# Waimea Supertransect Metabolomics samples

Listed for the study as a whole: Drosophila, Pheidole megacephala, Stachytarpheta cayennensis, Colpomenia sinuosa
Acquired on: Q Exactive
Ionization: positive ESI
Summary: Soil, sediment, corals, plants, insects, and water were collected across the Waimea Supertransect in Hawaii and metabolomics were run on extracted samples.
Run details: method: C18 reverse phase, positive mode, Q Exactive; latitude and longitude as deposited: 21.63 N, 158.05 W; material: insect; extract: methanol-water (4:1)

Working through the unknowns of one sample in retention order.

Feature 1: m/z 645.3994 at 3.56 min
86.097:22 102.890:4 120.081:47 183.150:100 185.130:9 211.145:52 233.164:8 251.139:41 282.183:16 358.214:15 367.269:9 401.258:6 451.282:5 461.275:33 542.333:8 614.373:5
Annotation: By mass alone: 120.081 C8H10N+, 86.097 C5H12N+. Possible markers: 120.081 (phenylalanine immonium), 86.097 (leucine or isoleucine immonium).

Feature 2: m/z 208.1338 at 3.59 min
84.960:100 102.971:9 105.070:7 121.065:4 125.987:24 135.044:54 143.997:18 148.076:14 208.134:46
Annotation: Ion formula C12H18NO2+; adduct and structure open. Some main peaks are unassigned, so the spectrum may be mixed.

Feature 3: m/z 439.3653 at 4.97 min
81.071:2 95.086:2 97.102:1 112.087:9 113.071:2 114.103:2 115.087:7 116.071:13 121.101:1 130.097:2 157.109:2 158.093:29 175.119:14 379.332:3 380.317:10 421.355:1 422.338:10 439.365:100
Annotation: Tentatively the lipid FA 18:1 amide of arginine (C24H46N4O3, [M+H]+). Estimated probability 0.52.
Assigned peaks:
- m/z 81.071 C6H9+
- m/z 95.086 C7H11+
- m/z 97.102 C7H13+
- m/z 112.087 C5H10N3+
- m/z 113.071 C5H9N2O+
- m/z 114.103 C5H12N3+
- m/z 115.087 C5H11N2O+
- m/z 116.071 C5H10NO2+
- m/z 121.101 C9H13+
- m/z 130.097 C5H12N3O+
- m/z 157.109 C6H13N4O+
- m/z 158.093 C6H12N3O2+
- m/z 175.119 C6H15N4O2+
- m/z 421.355 C24H45N4O2+ (H2O lost)
- m/z 422.338 C24H44N3O3+ (NH3 lost)
- m/z 439.365 C24H47N4O3+ (precursor)

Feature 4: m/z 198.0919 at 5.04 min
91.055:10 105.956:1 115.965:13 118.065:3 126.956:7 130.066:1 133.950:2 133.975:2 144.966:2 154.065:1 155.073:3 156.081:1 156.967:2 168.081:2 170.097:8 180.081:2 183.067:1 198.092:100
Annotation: Best ion formula, uncertain: C13H12NO+. This spectrum alone may not be enough to confirm it.

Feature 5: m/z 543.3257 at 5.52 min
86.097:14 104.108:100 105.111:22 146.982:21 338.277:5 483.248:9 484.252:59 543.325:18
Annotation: Probably LPC 18:2, C26H50NO7P, as [M+Na]+. What was isolated is the M+1 isotope of that ion. Estimated probability 0.87.

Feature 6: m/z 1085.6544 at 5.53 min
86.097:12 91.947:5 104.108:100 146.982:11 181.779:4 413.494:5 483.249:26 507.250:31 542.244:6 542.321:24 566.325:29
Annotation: Best ion formula, uncertain: C54H100N2NaO14P2+. Estimated probability 0.64.
Assigned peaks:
- m/z 86.097 C5H12N+
- m/z 104.108 C5H14NO+
- m/z 146.982 C2H5NaO4P+

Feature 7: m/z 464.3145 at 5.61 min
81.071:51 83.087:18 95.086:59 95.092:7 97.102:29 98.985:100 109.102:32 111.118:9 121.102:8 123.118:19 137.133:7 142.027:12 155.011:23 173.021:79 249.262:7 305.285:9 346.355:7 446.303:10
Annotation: Probably LPE O-18:2, C23H46NO6P, as [M+H]+. Estimated probability 0.77.
Assigned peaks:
- m/z 81.071 C6H9+
- m/z 83.087 C6H11+
- m/z 95.086 C7H11+
- m/z 97.102 C7H13+
- m/z 98.985 H4O4P+
- m/z 109.102 C8H13+
- m/z 111.118 C8H15+
- m/z 121.102 C9H13+
- m/z 123.118 C9H15+
- m/z 137.133 C10H17+
- m/z 142.027 C2H9NO4P+
- m/z 155.011 C3H8O5P+
- m/z 173.021 C3H10O6P+
- m/z 305.285 C21H37O+ (C2H10NO5P lost)

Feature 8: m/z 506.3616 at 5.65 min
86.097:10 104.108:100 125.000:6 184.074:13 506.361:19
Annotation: Probably LPC O-18:2, C26H52NO6P, as [M+H]+. Estimated probability 0.78.
Assigned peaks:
- m/z 86.097 C5H12N+
- m/z 104.108 C5H14NO+
- m/z 125.000 C2H6O4P+
- m/z 184.074 C5H15NO4P+
- m/z 506.361 C26H53NO6P+ (precursor)

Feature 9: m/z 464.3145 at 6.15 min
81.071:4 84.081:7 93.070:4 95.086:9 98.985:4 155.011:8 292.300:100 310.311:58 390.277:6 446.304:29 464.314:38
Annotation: Likely formula C23H46NO6P ([M+H]+, ion C23H47NO6P+).

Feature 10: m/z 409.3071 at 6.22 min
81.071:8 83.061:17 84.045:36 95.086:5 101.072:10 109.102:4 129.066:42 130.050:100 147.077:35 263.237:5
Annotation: Tentatively the lipid FA 18:2 amide of glutamine (C23H40N2O4, [M+H]+). Estimated probability 0.55.
Assigned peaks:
- m/z 81.071 C6H9+
- m/z 83.061 C4H7N2+
- m/z 84.045 C4H6NO+
- m/z 95.086 C7H11+
- m/z 101.072 C4H9N2O+
- m/z 109.102 C8H13+
- m/z 129.066 C5H9N2O2+
- m/z 130.050 C5H8NO3+
- m/z 147.077 C5H11N2O3+

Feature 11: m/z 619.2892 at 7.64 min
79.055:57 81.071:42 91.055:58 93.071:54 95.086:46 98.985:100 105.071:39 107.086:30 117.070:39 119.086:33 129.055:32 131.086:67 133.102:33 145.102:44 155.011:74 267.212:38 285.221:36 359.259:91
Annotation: Probably LPI 20:5, C29H47O12P, as [M+H]+. Estimated probability 0.80.
Assigned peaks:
- m/z 79.055 C6H7+
- m/z 81.071 C6H9+
- m/z 91.055 C7H7+
- m/z 93.071 C7H9+
- m/z 95.086 C7H11+
- m/z 98.985 H4O4P+
- m/z 105.071 C8H9+
- m/z 107.086 C8H11+
- m/z 117.070 C9H9+
- m/z 119.086 C9H11+
- m/z 129.055 C6H9O3+
- m/z 131.086 C10H11+
- m/z 133.102 C10H13+
- m/z 145.102 C11H13+
- m/z 155.011 C3H8O5P+
- m/z 267.212 C20H27+
- m/z 359.259 C23H35O3+

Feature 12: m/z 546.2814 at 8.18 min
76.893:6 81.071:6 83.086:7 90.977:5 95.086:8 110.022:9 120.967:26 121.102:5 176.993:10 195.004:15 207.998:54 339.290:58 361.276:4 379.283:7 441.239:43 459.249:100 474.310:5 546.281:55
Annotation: Ion formula C24H46NNaO9P+; adduct and structure open. Estimated probability 1.00.
Assigned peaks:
- m/z 81.071 C6H9+
- m/z 83.086 C6H11+
- m/z 95.086 C7H11+
- m/z 110.022 C3H5NNaO2+
- m/z 121.102 C9H13+
- m/z 176.993 C3H7NaO5P+
- m/z 195.004 C3H9NaO6P+
- m/z 207.998 C3H8NNaO6P+
- m/z 339.290 C19H40NaO3+
- m/z 361.276 C23H37O3+ (CH9NNaO6P lost)
- m/z 379.283 C21H40NaO4+ (C3H6NO5P lost)
- m/z 441.239 C21H39NaO6P+ (C3H7NO3 lost)
- m/z 546.281 C24H46NNaO9P+ (precursor)

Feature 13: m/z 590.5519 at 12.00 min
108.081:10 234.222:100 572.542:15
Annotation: Tentatively the lipid Cer 38:3;O2 (C38H71NO3, [M+H]+). Estimated probability 0.63.
Assigned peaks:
- m/z 108.081 C7H10N+
- m/z 234.222 C16H28N+
- m/z 572.542 C38H70NO2+ (H2O lost)

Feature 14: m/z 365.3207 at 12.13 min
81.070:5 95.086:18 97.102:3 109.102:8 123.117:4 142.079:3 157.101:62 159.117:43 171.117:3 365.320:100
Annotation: Best ion formula, uncertain: C27H41+. Estimated probability 0.78.
Assigned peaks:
- m/z 81.070 C6H9+
- m/z 95.086 C7H11+
- m/z 97.102 C7H13+
- m/z 109.102 C8H13+
- m/z 123.117 C9H15+
- m/z 157.101 C12H13+
- m/z 159.117 C12H15+
- m/z 171.117 C13H15+ (C14H26 lost)
- m/z 365.320 C27H41+ (precursor)

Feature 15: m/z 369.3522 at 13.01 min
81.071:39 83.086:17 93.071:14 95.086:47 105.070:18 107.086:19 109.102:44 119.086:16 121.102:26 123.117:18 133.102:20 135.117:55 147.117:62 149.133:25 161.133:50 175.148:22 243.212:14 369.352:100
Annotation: [M+H-2H2O]+ of C27H48O2; a weak lead is 5-beta-cholestan-3-beta,6-beta-diol, CC(C)CCCC(C)C1CCC2C3CC(O)C4CC(O)CCC4(C)C3CCC12C or something close to it. Estimated probability 0.68.
Assigned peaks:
- m/z 81.071 C6H9+
- m/z 83.086 C6H11+
- m/z 93.071 C7H9+
- m/z 95.086 C7H11+
- m/z 105.070 C8H9+
- m/z 107.086 C8H11+
- m/z 109.102 C8H13+
- m/z 119.086 C9H11+
- m/z 121.102 C9H13+
- m/z 123.117 C9H15+
- m/z 133.102 C10H13+
- m/z 135.117 C10H15+
- m/z 147.117 C11H15+
- m/z 149.133 C11H17+
- m/z 161.133 C12H17+
- m/z 175.148 C13H19+ (C14H26 lost)
- m/z 243.212 C18H27+ (C9H18 lost)
- m/z 369.352 C27H45+ (precursor)
Possible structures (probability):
- Cholesterol, CC(C)CCCC(C)C1CCC2C3CC=C4CC(O)CCC4(C)C3CCC12C as [M+H-H2O]+ 0.30
- 5-beta-cholestan-3-beta,6-beta-diol, CC(C)CCCC(C)C1CCC2C3CC(O)C4CC(O)CCC4(C)C3CCC12C as [M+H-2H2O]+ 0.05
- not listed 0.65
